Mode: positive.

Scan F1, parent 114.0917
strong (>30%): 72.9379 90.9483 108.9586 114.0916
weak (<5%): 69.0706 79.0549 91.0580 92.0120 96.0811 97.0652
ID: Best ion formula, uncertain: C6H12NO+. Much of the strong signal is not assigned to this ion. tR 23.7 min.

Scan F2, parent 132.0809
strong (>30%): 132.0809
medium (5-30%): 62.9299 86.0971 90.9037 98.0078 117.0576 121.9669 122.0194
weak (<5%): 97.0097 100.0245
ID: Best ion formula, uncertain: C9H10N+. This spectrum alone may not be enough to confirm it. tR 23.7 min.

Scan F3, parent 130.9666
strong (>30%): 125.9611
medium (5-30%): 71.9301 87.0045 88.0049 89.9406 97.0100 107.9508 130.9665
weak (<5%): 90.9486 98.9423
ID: Likely inorganic or metal-containing ion. tR 23.7 min.

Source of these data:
Acquired on: Q Exactive
Method: iterative inclusion list acquisition
Material: sewage sludge
Title: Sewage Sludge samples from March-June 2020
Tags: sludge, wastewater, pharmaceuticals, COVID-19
